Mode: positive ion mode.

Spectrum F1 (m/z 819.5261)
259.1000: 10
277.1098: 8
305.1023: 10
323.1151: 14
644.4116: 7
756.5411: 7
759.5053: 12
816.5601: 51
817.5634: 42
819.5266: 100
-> Tentative composition C44H76NaO12+. A better scan would help confirm this. RT = 399 s

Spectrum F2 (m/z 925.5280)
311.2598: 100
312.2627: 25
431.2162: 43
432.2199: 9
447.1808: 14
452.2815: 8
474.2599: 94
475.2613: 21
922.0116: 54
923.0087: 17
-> Likely the lipid LPE 16:1 (C21H42NO7P, [2M+Na]+). Another ion of the same compound would help confirm this. RT = 119 s

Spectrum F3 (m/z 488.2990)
319.2429: 1 <C24H31+>
337.2577: 1 <C17H37O6+>
412.2870: 3
413.2670: 9 <C24H38NaO4+>
414.2712: 2
424.2443: 1
470.2880: 6 <C26H41NNaO5+>
471.2892: 3
486.2510: 4
488.2995: 100 <C26H43NNaO6+ precursor>
-> Tentatively glycocholic acid, CC(CCC(=O)NCC(=O)O)C1CCC2C3C(O)CC4CC(O)CCC4(C)C3CC(O)C12C (C26H43NO6, [M+Na]+). RT = 93 s.
Possible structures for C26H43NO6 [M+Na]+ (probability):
  glycocholic acid, CC(CCC(=O)NCC(=O)O)C1CCC2C3C(O)CC4CC(O)CCC4(C)C3CC(O)C12C: 0.61
  CC(CCC(=O)NCC(=O)O)C1CCC2C3(O)CCC4CC(O)CCC4(C)C3CC(O)C12C: 0.04
  none of these: 0.35

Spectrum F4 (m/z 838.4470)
230.1135: 20 <C9H16N3O4+>
245.1278: 9 <C14H17N2O2+>
252.1363: 17
337.2252: 51
338.2277: 11
365.2193: 33
594.3265: 65
595.3290: 20
609.3404: 17
838.4481: 100 <C41H60N9O10+ precursor>
-> [M+H]+ of C41H59N9O10; a weak lead is CCC(C)C(NC(=O)C1CCCN1C(=O)CNC(=O)C1CCCN1C(=O)C(Cc1ccccc1)NC(=O)C1CCCN1)C(=O)N1CCCC1C(=O)NC(CC(N)=O)C(=O)O or something close to it. RT = 77 s.
Possible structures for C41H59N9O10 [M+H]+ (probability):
  CCC(C)C(NC(=O)C1CCCN1C(=O)CNC(=O)C1CCCN1C(=O)C(Cc1ccccc1)NC(=O)C1CCCN1)C(=O)N1CCCC1C(=O)NC(CC(N)=O)C(=O)O: 0.52
  CC(C)CC(NC(=O)C1CCCN1C(=O)CNC(=O)C1CCCN1C(=O)C(Cc1ccccc1)NC(=O)C1CCCN1)C(=O)N1CCCC1C(=O)NC(CC(N)=O)C(=O)O (in silico): 0.05
  none of these: 0.43

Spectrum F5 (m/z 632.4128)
205.0820: 7
251.0908: 12 <C13H15O5+>
293.1759: 8 <C17H25O4+>
308.1529: 9
460.2653: 9 <C24H39NNaO6+>
572.3958: 19 <C34H54NO6+>
575.3543: 19 <C31H52NaO8+>
629.4174: 10
630.4064: 16
632.4113: 100 <C34H59NNaO8+ precursor>
-> Tentative composition C34H59NNaO8+. Another ion of the same compound would help confirm this. RT = 322 s

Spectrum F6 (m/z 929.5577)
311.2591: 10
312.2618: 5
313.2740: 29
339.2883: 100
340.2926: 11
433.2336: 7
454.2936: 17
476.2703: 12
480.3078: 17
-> Likely the lipid LPE 16:0 (C21H44NO7P, [2M+Na]+). Another ion of the same compound would help confirm this. RT = 142 s

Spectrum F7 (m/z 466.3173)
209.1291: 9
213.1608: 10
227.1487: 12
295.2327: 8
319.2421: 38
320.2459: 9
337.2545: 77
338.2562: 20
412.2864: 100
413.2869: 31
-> Tentatively glycocholic acid, CC(CCC(=O)NCC(=O)O)C1CCC2C3C(O)CC4CC(O)CCC4(C)C3CC(O)C12C (C26H43NO6, [M+H]+). RT = 95 s

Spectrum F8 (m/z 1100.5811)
230.1131: 11 <C9H16N3O4+>
337.2251: 52
365.2194: 54
366.2203: 11
594.3264: 75
595.3282: 23
838.4471: 21
839.4487: 10
871.4708: 10
1100.5820: 100 <C55H78N11O13+ precursor>
-> Composition C55H78N11O13+; not identified further. RT = 80 s

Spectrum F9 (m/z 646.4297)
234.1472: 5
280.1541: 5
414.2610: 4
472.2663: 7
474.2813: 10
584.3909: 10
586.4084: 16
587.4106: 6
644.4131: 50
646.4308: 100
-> Tentative composition C35H61NNaO8+. A better scan would help confirm this. RT = 341 s

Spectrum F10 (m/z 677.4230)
279.0853: 5 <C14H15O6+>
393.1557: 5
505.2775: 14 <C26H42NaO8+>
506.2783: 3
565.3005: 3 <C28H46NaO10+>
617.4059: 20 <C36H57O8+>
618.4050: 8
674.4609: 8
675.4629: 5
677.4254: 100 <C36H62NaO10+ precursor>
-> Tentative composition C36H62NaO10+. RT = 341 s

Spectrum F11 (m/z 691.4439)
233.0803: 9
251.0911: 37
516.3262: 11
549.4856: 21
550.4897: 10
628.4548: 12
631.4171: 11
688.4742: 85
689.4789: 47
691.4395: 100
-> Tentative composition C37H64NaO10+. RT = 380 s

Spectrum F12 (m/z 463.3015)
351.1766: 23 <C17H28NaO6+>
352.1857: 3
463.3022: 100 <C25H44NaO6+ precursor>
-> Ion C25H44NaO6+, likely [M+Na]+ of C25H44O6; structure open. A better scan would help confirm this. RT = 286 s

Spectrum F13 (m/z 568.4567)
311.2953: 39 <C20H39O2+>
312.2998: 12
328.3157: 4
368.3537: 100 <C23H46NO2+>
369.3595: 25
370.3581: 3
394.3705: 9
450.4283: 3
568.4557: 42 <C33H62NO6+ precursor>
-> Ion C33H62NO6+, likely [M+H]+ of C33H61NO6; structure open. RT = 243 s.
Possible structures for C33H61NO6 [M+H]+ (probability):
  CCCCCCCCCCCCCCCCCC(=O)OCCN1C(C)(C)CC(OC(=O)CCC(=O)O)CC1(C)C (in silico): 0.21
  none of these: 0.79

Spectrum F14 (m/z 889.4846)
229.1537: 32
245.1289: 9 <C14H17N2O2+>
263.1399: 10 <C14H19N2O3+>
286.1770: 22
360.1960: 7 <C24H26NO2+>
383.2301: 100
384.2324: 23
627.3511: 58
628.3535: 19
889.4824: 27 <C46H65N8O10+ precursor>
-> [M+H]+ of C46H64N8O10; a weak lead is CCC(C)C(NC(=O)C1CCCN1C(=O)CNC(=O)C1CCCN1C(=O)C(Cc1ccccc1)NC(=O)C1CCCN1C(=O)C(Cc1ccc(O)cc1)NC(=O)C(N)C(C)C)C(=O)O or something close to it. RT = 83 s.
Possible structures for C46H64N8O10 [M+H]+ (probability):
  CCC(C)C(NC(=O)C1CCCN1C(=O)CNC(=O)C1CCCN1C(=O)C(Cc1ccccc1)NC(=O)C1CCCN1C(=O)C(Cc1ccc(O)cc1)NC(=O)C(N)C(C)C)C(=O)O: 0.38
  none of these: 0.62

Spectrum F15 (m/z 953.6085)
311.2589: 5 <C19H35O3+>
413.2837: 6 <C30H37O+>
488.2992: 100
489.3033: 38
504.2644: 7
655.2751: 14 <C33H44NaO12+>
-> Tentatively glycocholic acid, CC(CCC(=O)NCC(=O)O)C1CCC2C3C(O)CC4CC(O)CCC4(C)C3CC(O)C12C (C26H43NO6, [2M+Na]+). Class: Steroids and steroid derivatives. Another ion of the same compound would help confirm this. RT = 97 s

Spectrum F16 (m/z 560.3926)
197.0774: 2
254.1398: 3
305.1725: 5 <C16H26NaO4+>
388.2472: 9 <C21H35NNaO4+>
446.2505: 7 <C23H37NNaO6+>
448.2671: 7 <C23H39NNaO6+>
500.3710: 18 <C29H51NNaO4+>
501.3744: 6
558.3776: 32
560.3928: 100 <C31H55NNaO6+ precursor>
-> Ion C31H55NNaO6+, likely [M+Na]+ of C31H55NO6; structure open. A better scan would help confirm this. RT = 344 s

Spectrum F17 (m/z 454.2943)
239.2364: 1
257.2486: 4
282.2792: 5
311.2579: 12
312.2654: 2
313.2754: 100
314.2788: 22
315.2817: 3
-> Composition C21H45NO7P+; not identified further. RT = 136 s

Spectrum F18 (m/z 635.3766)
291.0834: 6 <C13H16NaO6+>
351.1063: 6 <C15H20NaO8+>
403.2089: 9 <C21H32NaO6+>
460.2683: 9 <C23H40O9+•>
463.2310: 22 <C23H36NaO8+>
575.3588: 27 <C33H51O8+>
576.3677: 13 <C33H52O8+•>
632.4125: 30
633.4176: 17
635.3777: 100 <C33H56NaO10+ precursor>
-> Ion C33H56NaO10+, likely [M+Na]+ of C33H56O10; structure open. RT = 290 s

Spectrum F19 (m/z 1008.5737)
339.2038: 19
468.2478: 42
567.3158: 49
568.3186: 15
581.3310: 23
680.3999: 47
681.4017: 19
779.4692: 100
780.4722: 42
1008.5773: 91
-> [M+H]+ of C46H77N11O14; a weak lead is CCC(C)C(NC(=O)C(CCC(=O)O)NC(=O)C(CC(C)C)NC(=O)C(CCC(N)=O)NC(=O)C1CCCN1C(=O)C(N)C(C)C)C(=O)NC(C(=O)N1CCCC1C(=O)NC(CC(N)=O)C(=O)O)C(C)C or something close to it. RT = 77 s.
Possible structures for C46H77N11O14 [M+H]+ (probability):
  CCC(C)C(NC(=O)C(CCC(=O)O)NC(=O)C(CC(C)C)NC(=O)C(CCC(N)=O)NC(=O)C1CCCN1C(=O)C(N)C(C)C)C(=O)NC(C(=O)N1CCCC1C(=O)NC(CC(N)=O)C(=O)O)C(C)C: 0.63
  none of these: 0.37

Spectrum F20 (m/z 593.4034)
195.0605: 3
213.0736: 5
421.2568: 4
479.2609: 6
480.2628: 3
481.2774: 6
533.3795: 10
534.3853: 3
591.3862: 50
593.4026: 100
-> Ion C32H58NaO8+, likely [M+Na]+ of C32H58O8; structure open. RT = 374 s

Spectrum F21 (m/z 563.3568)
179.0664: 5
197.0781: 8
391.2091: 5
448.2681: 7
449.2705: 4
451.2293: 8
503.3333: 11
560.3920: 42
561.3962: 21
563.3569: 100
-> Ion C30H52NaO8+, likely [M+Na]+ of C30H52O8; structure open. RT = 339 s

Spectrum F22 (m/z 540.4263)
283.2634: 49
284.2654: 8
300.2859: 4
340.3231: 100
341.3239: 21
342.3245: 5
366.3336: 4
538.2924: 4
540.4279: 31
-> Composition C31H58NO6+; not identified further. RT = 202 s

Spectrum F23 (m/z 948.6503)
337.2551: 10
412.2858: 52 <C26H38NO3+>
413.2872: 15
430.2964: 30 <C26H40NO4+>
431.2976: 11
448.3049: 17 <C26H42NO5+>
466.3179: 52 <C26H44NO6+>
467.3200: 12
488.2998: 100 <C28H42NO6+>
489.3000: 10
-> Tentatively glycocholic acid, CC(CCC(=O)NCC(=O)O)C1CCC2C3C(O)CC4CC(O)CCC4(C)C3CC(O)C12C (C26H43NO6, [2M+NH4]+). Another ion of the same compound would help confirm this. RT = 90 s

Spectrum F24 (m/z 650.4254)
284.1516: 26
396.2743: 21 <C22H38NO5+>
397.2732: 10
456.2954: 11 <C24H42NO7+>
568.4200: 32
569.4216: 12
590.4028: 100 <C32H57NNaO7+>
591.4073: 45
592.4034: 9
650.4238: 89 <C34H61NNaO9+ precursor>
-> Ion C34H61NNaO9+, likely [M+Na]+ of C34H61NO9; structure open. RT = 318 s

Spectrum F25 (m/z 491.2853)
136.0680: 5
183.1428: 2
229.1544: 100 <C11H21N2O3+>
230.1591: 16
235.1440: 17 <C13H19N2O2+>
236.1456: 3
245.1287: 4
263.1409: 12 <C17H17N3+•>
279.1392: 3
351.2067: 3
-> [M+H]+ of C25H38N4O6; a weak lead is tyrosyl-l-valyl-l-prolyl-l-leucine, CC(C)CC(NC(=O)C1CCCN1C(=O)C(NC(=O)C(N)Cc1ccc(O)cc1)C(C)C)C(=O)O or something close to it. RT = 76 s.
Possible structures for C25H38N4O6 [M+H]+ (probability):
  tyrosyl-l-valyl-l-prolyl-l-leucine, CC(C)CC(NC(=O)C1CCCN1C(=O)C(NC(=O)C(N)Cc1ccc(O)cc1)C(C)C)C(=O)O: 0.28
  CCC(C)C(NC(=O)C1CCCN1C(=O)C(NC(=O)C(N)Cc1ccc(O)cc1)C(C)C)C(=O)O (in silico): 0.07
  none of these: 0.65

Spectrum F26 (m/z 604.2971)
227.1017: 34
233.1274: 29 <C11H15N5O+•>
261.1245: 63 <C14H17N2O3+>
326.1725: 52
360.1934: 39
441.2333: 34 <C20H33N4O7+>
461.2390: 21 <C23H33N4O6+>
489.2345: 100 <C24H33N4O7+>
490.2365: 28
604.2971: 45 <C29H42N5O9+ precursor>
-> [M+H]+ of C29H41N5O9; a weak lead is beta-casochemotide-1, CC(C)C(NC(=O)C1CCCN1C(=O)C(N)Cc1ccc(O)cc1)C(=O)NC(CCC(=O)O)C(=O)N1CCCC1C(=O)O or something close to it. RT = 70 s.
Possible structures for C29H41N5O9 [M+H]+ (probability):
  beta-casochemotide-1, CC(C)C(NC(=O)C1CCCN1C(=O)C(N)Cc1ccc(O)cc1)C(=O)NC(CCC(=O)O)C(=O)N1CCCC1C(=O)O: 0.40
  none of these: 0.60

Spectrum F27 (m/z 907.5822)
282.2797: 2
311.2595: 3
313.2758: 100
314.2791: 18
315.2814: 2
436.2834: 2
454.2931: 12 <C21H45NO7P+>
455.2962: 3
-> Tentative composition C42H89N2O14P2+. RT = 140 s

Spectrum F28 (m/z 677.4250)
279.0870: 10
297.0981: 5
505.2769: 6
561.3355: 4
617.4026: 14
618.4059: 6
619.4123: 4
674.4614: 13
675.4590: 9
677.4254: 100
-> Tentative composition C36H62NaO10+. RT = 366 s

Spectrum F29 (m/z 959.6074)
339.2903: 100 <C21H39O3+>
340.2943: 25
341.2990: 3
433.2329: 4
476.2740: 9
477.2764: 3
480.3060: 16
481.3116: 4
502.2879: 5
503.2900: 2
-> Tentative composition C46H93N2O14P2+. RT = 145 s

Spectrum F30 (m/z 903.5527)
280.2637: 2
311.2617: 100
312.2646: 19
313.2663: 2
391.2254: 2
434.2676: 8
435.2706: 1
452.2802: 38 <C28H38NO4+>
453.2819: 9
454.2833: 1
-> Tentative composition C42H85N2O14P2+. RT = 125 s

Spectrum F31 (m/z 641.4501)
317.1860: 15 <C18H25N2O3+>
335.1999: 10 <C23H27O2+>
365.1906: 14
417.3031: 8
477.3188: 100 <C26H46NaO6+>
478.3233: 27
479.3249: 9
529.3281: 7
584.3928: 7 <C33H55NNaO6+>
641.4504: 72 <C36H62N2NaO6+ precursor>
-> Tentative composition C36H62N2NaO6+. Another ion of the same compound would help confirm this. RT = 350 s

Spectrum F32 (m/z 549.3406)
225.0760: 3 <C11H13O5+>
377.1939: 11 <C19H30NaO6+>
378.2185: 3
434.2525: 3
437.2163: 10 <C21H34NaO8+>
489.3190: 21 <C27H46NaO6+>
490.3243: 7
546.3774: 10
547.3759: 5
549.3414: 100 <C29H50NaO8+ precursor>
-> Tentative composition C29H50NaO8+. RT = 288 s

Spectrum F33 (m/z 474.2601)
164.0040: 4
311.2595: 100
312.2632: 16
333.2406: 4 <C19H34NaO3+>
413.2099: 5
431.2175: 89 <C19H37NaO7P+>
432.2197: 25
447.1822: 22
448.1868: 7
474.2607: 6 <C21H42NNaO7P+ precursor>
-> Tentatively the lipid LPE 16:1 (C21H42NO7P, [M+Na]+). RT = 122 s

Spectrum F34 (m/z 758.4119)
217.1320: 10
227.1021: 17 <C10H15N2O4+>
245.1265: 10
268.1670: 6
344.1837: 100 <C16H22N7O2+>
345.1859: 14
491.2473: 9
588.3038: 49 <C29H42N5O8+>
589.3049: 18
758.4106: 8
-> Ion C37H56N7O10+, likely [M+H]+ of C37H55N7O10; structure open. RT = 80 s.
Possible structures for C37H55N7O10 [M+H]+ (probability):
  CC(NC(=O)C(N)C(C)C)C(=O)N1CCCC1C(=O)NC(Cc1ccccc1)C(=O)N1CCCC1C(=O)NC(CCC(=O)O)C(=O)NC(C(=O)O)C(C)C (in silico): 0.22
  none of these: 0.78

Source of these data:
Sample origin: Pseudomonas fluorescens
Instrument: Bruker micrOTOF II
Setting: wheat rhizosphere
Method: Bruker micrOTOF II LC-MS/MS
Dataset: Large Pseudomonas UK Collection
